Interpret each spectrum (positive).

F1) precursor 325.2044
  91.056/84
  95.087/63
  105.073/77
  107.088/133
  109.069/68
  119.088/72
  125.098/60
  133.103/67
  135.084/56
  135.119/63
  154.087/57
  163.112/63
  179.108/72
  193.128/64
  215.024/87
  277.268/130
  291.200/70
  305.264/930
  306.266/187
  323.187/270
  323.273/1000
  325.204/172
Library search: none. No formula scored well. Fragments with one fitting formula: 135.119 C10H15+, 95.087 C7H11+. Retention 5.1 min.

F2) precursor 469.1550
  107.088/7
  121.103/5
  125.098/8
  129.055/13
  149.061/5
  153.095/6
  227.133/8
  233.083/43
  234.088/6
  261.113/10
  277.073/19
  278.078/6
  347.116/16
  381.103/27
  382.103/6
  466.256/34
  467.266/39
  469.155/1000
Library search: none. No formula scored well. Fragments with one fitting formula: 125.098 C8H13O+, 121.103 C9H13+. Retention 5.1 min.

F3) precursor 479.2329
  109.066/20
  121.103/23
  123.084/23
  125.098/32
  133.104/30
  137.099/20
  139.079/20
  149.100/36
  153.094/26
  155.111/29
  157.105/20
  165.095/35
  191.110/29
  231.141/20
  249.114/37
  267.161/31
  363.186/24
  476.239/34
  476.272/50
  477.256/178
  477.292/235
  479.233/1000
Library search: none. No formula scored well. Fragments with one fitting formula: 125.098 C8H13O+, 121.103 C9H13+. Retention 5.0 min.

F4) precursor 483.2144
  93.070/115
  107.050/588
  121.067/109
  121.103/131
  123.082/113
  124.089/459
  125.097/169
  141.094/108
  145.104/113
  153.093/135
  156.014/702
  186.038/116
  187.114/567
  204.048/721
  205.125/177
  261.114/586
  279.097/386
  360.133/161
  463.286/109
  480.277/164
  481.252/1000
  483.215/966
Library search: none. No formula scored well. Fragments with one fitting formula: 121.103 C9H13+. Retention 5.2 min.

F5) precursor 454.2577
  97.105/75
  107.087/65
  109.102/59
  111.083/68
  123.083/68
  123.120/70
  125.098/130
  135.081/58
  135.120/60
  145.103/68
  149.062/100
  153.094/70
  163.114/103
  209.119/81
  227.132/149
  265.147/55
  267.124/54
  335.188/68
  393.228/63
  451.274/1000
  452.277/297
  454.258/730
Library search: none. No formula scored well. Fragments with one fitting formula: 109.102 C8H13+, 107.087 C8H11+. Retention 5.3 min.

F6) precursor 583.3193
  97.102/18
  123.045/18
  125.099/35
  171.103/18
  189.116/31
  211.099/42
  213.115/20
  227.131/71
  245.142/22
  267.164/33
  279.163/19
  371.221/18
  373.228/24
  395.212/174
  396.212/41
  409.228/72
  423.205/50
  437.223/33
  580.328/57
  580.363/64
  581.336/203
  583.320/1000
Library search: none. No formula scored well. Fragments with one fitting formula: 97.102 C7H13+. Retention 5.5 min.

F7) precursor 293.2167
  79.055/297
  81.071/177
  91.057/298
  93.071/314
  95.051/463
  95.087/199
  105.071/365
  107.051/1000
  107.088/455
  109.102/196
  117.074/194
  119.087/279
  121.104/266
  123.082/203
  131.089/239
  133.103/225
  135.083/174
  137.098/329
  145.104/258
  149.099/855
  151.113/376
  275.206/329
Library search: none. No formula scored well. Mass differences fit H2O to 275.206. Fragments with one fitting formula: 93.071 C7H9+, 81.071 C6H9+, 79.055 C6H7+. Retention 5.4 min.

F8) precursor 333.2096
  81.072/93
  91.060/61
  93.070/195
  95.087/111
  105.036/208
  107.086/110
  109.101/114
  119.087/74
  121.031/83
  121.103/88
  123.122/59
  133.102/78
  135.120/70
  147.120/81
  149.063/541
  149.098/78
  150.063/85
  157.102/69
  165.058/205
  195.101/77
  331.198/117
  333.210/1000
Best ion formula, uncertain: C20H29O4+. This scan alone may not settle the call. Retention 5.2 min.

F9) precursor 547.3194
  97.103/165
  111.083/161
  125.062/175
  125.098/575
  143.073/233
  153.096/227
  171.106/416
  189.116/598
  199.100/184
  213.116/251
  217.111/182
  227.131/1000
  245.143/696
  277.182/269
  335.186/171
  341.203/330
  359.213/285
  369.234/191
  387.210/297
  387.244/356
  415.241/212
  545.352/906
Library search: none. No formula scored well. Fragments with one fitting formula: 97.103 C7H13+. Retention 5.3 min.

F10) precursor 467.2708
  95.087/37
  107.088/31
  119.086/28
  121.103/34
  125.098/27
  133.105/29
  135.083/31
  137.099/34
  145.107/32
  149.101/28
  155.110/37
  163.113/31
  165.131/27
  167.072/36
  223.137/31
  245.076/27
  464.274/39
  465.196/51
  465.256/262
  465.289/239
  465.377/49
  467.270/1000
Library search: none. No formula scored well. Fragments with one fitting formula: 95.087 C7H11+. Retention 5.5 min.

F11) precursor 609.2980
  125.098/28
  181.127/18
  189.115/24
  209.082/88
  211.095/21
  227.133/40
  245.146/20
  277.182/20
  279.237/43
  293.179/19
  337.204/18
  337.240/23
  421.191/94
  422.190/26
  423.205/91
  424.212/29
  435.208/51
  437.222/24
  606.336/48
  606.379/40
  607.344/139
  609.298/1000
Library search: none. No formula scored well. Retention 5.4 min.

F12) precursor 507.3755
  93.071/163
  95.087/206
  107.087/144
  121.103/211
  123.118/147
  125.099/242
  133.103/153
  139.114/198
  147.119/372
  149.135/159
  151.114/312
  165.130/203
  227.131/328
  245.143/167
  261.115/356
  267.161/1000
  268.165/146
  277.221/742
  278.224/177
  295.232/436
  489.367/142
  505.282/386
Ion formula C30H51O6+; adduct and structure open. Retention 4.7 min.

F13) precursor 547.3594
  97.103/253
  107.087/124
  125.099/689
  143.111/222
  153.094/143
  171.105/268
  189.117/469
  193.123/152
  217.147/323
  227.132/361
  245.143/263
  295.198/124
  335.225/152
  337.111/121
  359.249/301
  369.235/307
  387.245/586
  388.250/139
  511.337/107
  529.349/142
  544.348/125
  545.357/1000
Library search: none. No formula scored well. Mass differences fit H2O to 529.349, 2 H2O to 511.337. Fragments with one fitting formula: 107.087 C8H11+, 97.103 C7H13+. Retention 5.6 min.

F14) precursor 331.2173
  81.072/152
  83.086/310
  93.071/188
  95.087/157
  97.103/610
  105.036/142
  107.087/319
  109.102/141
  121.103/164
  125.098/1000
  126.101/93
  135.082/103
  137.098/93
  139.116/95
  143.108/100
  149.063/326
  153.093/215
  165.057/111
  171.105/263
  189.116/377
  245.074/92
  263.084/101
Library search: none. No formula scored well. Fragments with one fitting formula: 125.098 C8H13O+, 121.103 C9H13+, 109.102 C8H13+, 107.087 C8H11+, 97.103 C7H13+, 95.087 C7H11+, 93.071 C7H9+, 83.086 C6H11+. Retention 5.2 min.

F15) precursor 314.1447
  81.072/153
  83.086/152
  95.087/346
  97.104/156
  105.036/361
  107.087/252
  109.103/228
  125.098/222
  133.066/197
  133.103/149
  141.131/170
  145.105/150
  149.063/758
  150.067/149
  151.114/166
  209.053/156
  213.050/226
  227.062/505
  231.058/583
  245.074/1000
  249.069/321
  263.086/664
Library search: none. No formula scored well. Fragments with one fitting formula: 125.098 C8H13O+, 109.103 C8H13+, 107.087 C8H11+, 95.087 C7H11+, 83.086 C6H11+, 81.072 C6H9+. Retention 5.6 min.

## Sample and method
Organism: Homo sapiens
MS platform: impact
Study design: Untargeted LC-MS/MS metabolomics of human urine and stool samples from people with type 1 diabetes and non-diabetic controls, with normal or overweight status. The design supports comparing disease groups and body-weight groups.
Material: Urine
Method: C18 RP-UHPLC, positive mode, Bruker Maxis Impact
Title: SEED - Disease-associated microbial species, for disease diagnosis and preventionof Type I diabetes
